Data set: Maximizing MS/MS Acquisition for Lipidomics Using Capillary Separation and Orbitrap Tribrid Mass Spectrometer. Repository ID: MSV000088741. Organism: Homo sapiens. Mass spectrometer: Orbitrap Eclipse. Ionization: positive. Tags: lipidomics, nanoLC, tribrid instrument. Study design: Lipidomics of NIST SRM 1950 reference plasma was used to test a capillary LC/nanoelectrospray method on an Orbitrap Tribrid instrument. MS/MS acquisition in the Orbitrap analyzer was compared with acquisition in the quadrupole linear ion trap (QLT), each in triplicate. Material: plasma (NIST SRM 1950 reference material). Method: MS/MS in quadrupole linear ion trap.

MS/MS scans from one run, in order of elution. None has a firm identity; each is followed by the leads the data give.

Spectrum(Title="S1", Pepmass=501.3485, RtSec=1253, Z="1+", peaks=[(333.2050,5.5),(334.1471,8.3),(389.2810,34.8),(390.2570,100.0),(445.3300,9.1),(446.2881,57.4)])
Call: Ion formula C31H50O3P+; adduct and structure open. This scan alone may not settle the call. Much of the strong signal is not assigned to this ion.

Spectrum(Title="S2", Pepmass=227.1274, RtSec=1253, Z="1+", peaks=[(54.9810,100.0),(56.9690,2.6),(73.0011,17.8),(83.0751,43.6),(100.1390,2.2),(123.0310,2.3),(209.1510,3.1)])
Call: Best ion formula, uncertain: C12H19O4+. This scan alone may not settle the call. Much of the strong signal is not assigned to this ion.

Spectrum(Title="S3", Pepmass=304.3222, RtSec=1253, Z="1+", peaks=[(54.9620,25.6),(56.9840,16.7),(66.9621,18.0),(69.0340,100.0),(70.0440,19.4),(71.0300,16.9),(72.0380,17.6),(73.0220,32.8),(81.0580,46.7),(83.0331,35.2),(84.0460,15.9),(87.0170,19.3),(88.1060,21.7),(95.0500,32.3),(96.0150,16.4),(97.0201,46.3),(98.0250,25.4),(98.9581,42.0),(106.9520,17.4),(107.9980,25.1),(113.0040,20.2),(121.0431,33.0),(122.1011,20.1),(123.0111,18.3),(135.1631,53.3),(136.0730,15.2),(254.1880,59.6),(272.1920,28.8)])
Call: Formula: undetermined. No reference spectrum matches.

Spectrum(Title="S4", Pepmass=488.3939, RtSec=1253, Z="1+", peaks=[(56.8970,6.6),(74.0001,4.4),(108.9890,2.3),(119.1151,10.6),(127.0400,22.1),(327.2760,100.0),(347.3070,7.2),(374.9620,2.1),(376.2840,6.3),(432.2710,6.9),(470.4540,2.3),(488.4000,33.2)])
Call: Formula candidates: C27H54NO6+ (score 0.10, explains 29%). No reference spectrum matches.

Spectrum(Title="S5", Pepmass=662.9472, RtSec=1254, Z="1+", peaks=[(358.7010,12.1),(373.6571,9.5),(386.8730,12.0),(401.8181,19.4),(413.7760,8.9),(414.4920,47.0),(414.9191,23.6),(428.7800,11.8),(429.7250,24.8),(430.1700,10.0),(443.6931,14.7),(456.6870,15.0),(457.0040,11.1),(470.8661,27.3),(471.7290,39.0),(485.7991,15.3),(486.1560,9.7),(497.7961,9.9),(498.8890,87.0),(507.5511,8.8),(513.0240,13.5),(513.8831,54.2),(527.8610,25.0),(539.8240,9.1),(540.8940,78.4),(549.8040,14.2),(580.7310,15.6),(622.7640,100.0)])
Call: Likely inorganic or metal-containing ion.

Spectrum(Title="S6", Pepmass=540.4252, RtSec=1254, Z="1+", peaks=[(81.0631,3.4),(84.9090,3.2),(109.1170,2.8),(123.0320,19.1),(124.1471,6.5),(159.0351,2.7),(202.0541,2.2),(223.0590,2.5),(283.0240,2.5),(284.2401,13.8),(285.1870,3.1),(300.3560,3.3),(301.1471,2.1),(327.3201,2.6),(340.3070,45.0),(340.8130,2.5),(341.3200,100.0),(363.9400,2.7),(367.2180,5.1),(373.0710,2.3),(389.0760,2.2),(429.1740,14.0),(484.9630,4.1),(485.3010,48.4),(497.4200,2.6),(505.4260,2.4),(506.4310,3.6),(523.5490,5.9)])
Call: Best ion formula, uncertain: C31H58NO6+. This scan alone may not settle the call. Much of the strong signal is not assigned to this ion.

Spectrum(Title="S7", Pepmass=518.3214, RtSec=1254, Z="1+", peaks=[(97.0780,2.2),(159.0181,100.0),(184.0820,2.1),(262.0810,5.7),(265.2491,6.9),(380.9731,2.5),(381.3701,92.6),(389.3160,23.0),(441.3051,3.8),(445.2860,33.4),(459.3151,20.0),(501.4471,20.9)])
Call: Best ion formula, uncertain: C24H50NNaO7P+. This scan alone may not settle the call.

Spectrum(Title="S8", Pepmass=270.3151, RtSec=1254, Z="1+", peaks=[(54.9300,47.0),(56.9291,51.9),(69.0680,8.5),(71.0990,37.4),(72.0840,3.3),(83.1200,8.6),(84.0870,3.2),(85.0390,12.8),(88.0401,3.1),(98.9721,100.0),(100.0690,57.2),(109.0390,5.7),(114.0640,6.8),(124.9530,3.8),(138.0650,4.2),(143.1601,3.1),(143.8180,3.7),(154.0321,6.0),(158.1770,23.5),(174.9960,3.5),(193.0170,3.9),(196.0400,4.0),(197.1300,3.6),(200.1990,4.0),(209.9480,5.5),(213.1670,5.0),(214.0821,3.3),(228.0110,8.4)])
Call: Best ion formula, uncertain: C18H40N+. Much of the strong signal is not assigned to this ion.

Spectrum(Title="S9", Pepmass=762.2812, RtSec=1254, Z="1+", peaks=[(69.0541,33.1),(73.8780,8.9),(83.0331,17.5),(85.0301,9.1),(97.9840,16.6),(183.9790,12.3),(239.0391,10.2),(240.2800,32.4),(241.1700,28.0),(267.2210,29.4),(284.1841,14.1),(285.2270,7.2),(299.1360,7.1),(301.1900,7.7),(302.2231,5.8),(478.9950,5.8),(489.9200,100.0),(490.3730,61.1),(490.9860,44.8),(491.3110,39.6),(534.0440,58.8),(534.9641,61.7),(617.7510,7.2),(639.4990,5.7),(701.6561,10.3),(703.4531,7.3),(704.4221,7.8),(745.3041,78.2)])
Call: Best ion formula, uncertain: C33H48NO19+. This scan alone may not settle the call. Much of the strong signal is not assigned to this ion.

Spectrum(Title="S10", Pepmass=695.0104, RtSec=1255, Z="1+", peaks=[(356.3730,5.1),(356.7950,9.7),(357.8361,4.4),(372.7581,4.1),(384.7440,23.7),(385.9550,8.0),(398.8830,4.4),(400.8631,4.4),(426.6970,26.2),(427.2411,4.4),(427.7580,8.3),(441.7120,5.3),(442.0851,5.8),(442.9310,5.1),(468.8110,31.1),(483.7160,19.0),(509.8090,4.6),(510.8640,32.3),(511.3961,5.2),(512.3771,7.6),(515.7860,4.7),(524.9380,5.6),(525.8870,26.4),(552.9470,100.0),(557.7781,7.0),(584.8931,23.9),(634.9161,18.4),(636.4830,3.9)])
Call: Likely inorganic or metal-containing ion.

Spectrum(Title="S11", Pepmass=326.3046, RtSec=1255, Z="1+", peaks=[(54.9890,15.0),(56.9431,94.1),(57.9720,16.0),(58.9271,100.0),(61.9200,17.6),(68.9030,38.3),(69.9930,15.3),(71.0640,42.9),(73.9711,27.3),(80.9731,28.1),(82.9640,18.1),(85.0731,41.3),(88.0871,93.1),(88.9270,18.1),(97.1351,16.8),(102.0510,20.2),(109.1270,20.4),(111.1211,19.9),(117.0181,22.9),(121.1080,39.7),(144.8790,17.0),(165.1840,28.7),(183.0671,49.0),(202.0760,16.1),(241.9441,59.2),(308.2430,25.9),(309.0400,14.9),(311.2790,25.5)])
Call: Best ion formula, uncertain: C20H40NO2+. This scan alone may not settle the call.

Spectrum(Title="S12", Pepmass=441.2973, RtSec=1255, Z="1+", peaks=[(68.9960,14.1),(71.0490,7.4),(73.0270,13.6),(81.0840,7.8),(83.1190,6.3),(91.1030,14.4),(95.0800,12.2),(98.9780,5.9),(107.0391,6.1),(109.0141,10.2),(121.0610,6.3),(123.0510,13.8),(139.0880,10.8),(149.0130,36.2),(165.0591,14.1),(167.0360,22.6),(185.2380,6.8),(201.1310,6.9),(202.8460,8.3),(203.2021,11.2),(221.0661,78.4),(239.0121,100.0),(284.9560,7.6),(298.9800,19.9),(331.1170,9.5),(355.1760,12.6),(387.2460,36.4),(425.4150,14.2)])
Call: Ion formula C26H42NaO4+; adduct and structure open. Another ion of the same compound would help confirm this. Much of the strong signal is not assigned to this ion.

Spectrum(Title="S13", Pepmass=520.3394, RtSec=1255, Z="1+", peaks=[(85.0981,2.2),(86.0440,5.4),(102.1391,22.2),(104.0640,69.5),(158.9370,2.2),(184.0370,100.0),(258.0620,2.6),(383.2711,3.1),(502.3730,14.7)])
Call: Best ion formula, uncertain: C26H51NO7P+. This scan alone may not settle the call.

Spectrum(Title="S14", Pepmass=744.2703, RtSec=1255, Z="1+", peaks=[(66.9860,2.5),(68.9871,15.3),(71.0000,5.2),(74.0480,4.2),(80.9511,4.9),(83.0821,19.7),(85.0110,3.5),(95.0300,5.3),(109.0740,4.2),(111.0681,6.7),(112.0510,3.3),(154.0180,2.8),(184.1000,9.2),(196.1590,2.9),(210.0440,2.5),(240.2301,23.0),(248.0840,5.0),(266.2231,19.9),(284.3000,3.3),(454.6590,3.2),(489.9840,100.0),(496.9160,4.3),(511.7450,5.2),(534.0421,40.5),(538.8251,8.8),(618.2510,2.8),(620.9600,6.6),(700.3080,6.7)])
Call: Best ion formula, uncertain: C33H46NO18+. This scan alone may not settle the call.
Fragment ions: 489.9840 C16H10O18+•

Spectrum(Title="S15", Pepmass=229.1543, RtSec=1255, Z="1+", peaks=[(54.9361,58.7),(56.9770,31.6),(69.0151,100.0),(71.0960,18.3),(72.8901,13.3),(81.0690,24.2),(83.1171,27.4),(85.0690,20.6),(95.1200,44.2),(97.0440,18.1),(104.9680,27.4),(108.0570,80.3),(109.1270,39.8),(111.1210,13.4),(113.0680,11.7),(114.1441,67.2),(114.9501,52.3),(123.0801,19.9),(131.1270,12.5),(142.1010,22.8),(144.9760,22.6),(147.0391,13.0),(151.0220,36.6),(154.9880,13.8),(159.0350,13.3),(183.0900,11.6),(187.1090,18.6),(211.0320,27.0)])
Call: Best ion formula, uncertain: C11H21N2O3+. This scan alone may not settle the call.
